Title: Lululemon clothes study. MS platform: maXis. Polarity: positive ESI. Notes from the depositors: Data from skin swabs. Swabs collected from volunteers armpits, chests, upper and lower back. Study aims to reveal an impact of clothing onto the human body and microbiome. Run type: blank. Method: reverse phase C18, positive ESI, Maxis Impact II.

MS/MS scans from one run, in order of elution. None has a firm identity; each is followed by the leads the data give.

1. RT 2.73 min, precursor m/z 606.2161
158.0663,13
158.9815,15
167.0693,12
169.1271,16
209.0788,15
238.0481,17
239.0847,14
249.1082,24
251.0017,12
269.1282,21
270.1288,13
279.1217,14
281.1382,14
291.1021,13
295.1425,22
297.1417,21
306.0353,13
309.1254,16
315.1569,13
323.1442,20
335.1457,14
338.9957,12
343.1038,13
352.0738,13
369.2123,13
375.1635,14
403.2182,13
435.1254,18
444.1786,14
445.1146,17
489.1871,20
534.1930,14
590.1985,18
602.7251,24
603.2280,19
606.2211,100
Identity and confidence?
[M+Na]+ of C28H38O13; a weak lead is Lyoniresinol 9'-glucoside, COc1cc(C2c3c(cc(OC)c(O)c3OC)CC(CO)C2COC2OC(CO)C(O)C(O)C2O)cc(OC)c1O or something close to it. The selected precursor is its M+1 isotope peak.

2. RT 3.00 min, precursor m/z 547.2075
147.0799,29
159.1222,24
165.0881,19 (C8H14NaO2+)
183.0674,23 (C9H11O4+)
196.1402,18
225.0074,22
230.1385,19
232.1398,18
237.0782,19 (C12H13O5+)
247.1329,18
254.1922,23
262.1984,20
267.1543,70 (C13H24NaO4+)
283.1253,35
285.1295,100
286.1349,70
287.1131,20
301.0496,18 (C10H14NaO9+)
301.0930,23
303.1091,24 (C13H19O8+)
305.1346,27 (C15H22NaO5+)
307.1619,20
319.0757,19 (C14H16NaO7+)
338.0835,19
349.1728,19
371.1820,19 (C20H28NaO5+)
418.1095,27
419.1281,24 (C19H24NaO9+)
422.1097,21
428.1375,23
467.2052,21 (C25H32NaO7+)
498.1563,23
527.4805,22
533.1443,23
544.2141,26
545.2570,29
Which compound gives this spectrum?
Likely formula C26H36O11 ([M+Na]+, ion C26H36NaO11+). This ion alone may not settle the call.

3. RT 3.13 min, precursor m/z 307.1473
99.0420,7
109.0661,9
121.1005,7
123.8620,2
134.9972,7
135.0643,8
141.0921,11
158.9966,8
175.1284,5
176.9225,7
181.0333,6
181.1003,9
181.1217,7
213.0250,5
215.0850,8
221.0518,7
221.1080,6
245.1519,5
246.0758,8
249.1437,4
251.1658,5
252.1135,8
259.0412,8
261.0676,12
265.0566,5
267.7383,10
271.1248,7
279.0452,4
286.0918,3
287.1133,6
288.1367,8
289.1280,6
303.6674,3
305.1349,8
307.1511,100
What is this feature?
Tentative composition C15H24NaO5+. This ion alone may not settle the call.

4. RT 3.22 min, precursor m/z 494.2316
83.0449,15
107.0494,33 (C7H7O+)
119.0843,19 (C9H11+)
122.0581,16
133.0635,29 (C9H9O+)
134.0675,18
136.0757,17
145.0441,21
149.0528,14
151.0397,14 (C8H7O3+)
157.0543,15
165.0925,20 (C10H13O2+)
177.0914,18 (C11H13O2+)
181.0498,16 (C9H9O4+)
185.0997,14
191.1084,15 (C12H15O2+)
228.0862,15 (C10H14NO5+)
231.1038,19
247.0646,13
258.0523,14
263.1188,14
284.1589,14
289.0746,14
295.1227,14
297.1433,14
298.1444,14 (C18H20NO3+)
313.1105,16
315.1646,100 (C12H27O9+)
316.1547,15 (C18H22NO4+)
349.1066,20
353.1031,13
360.0336,14
399.7238,18
410.0260,14
456.0941,23
486.2285,17
Annotation?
[M+NH4]+ of C25H32O9; a weak lead is O=C(CCc1ccc(O)cc1)CC(CCc1ccc(O)cc1)OC1OC(CO)C(O)C(O)C1O or something close to it. This scan alone may not settle the call.
Candidates for C25H32O9 [M+NH4]+, with the chance of each: O=C(CCc1ccc(O)cc1)CC(CCc1ccc(O)cc1)OC1OC(CO)C(O)C(O)C1O 55%; other 45%

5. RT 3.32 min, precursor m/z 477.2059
85.0274,14 (C4H5O2+)
107.0479,13 (C7H7O+)
152.0458,11
165.1292,13 (C11H17O+)
167.0695,16 (C9H11O3+)
172.0927,13
181.0469,11
183.0676,14
208.0839,13
209.0964,19 (C15H13O+)
211.0736,12 (C14H11O2+)
219.0805,15 (C16H11O+)
223.0789,12 (C8H15O7+)
225.0909,17 (C15H13O2+)
225.1599,11
237.0919,17 (C16H13O2+)
238.0975,12
246.1198,13
252.1107,10
257.0964,11 (C19H13O+)
261.1227,17
265.1379,12
267.1478,16
279.1396,46 (C19H19O2+)
297.1483,100 (C19H21O3+)
298.1488,34
305.1375,11 (C17H21O5+)
313.0924,10 (C14H17O8+)
315.1626,12
321.1497,12
339.1612,13
340.1007,10
361.1790,11 (C24H25O3+)
415.0573,11
441.2372,11
475.2138,11
Annotation?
Tentative composition C25H33O9+. This scan alone may not settle the call.

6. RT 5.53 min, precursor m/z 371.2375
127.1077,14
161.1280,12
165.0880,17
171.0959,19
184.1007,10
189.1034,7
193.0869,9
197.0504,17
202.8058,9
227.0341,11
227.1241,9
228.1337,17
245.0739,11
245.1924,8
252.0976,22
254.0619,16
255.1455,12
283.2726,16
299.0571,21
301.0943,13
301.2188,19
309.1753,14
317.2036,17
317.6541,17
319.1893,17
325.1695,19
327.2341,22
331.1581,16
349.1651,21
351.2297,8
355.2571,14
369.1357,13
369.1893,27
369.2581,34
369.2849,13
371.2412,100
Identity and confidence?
Losses from the precursor: HF to 351.2297, 3 H2O to 317.2036.

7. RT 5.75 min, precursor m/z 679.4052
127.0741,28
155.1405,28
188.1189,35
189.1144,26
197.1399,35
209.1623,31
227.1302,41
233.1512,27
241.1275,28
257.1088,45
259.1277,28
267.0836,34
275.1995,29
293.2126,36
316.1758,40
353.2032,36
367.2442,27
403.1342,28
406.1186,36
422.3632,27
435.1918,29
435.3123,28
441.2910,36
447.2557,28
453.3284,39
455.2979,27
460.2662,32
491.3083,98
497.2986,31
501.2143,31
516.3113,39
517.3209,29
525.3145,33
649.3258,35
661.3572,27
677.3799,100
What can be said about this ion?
No confident match or formula.

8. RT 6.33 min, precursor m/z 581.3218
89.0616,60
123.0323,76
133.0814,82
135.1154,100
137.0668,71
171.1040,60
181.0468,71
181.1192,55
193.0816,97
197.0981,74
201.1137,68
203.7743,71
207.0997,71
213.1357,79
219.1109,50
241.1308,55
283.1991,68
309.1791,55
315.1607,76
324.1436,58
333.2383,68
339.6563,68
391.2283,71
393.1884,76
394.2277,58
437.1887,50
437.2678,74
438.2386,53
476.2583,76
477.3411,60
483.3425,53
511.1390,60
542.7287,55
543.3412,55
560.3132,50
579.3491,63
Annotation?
Tentative composition C29H50NaO10+. This ion alone may not settle the call.

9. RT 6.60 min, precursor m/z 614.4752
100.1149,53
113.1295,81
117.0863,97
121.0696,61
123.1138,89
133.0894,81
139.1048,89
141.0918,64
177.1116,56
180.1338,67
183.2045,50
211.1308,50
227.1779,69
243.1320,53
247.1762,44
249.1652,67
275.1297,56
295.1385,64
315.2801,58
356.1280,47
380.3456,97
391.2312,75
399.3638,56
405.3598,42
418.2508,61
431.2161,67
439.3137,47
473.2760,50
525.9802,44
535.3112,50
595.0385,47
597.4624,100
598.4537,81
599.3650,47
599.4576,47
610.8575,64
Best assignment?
Tentative composition C31H68NO10+. This scan alone may not settle the call.
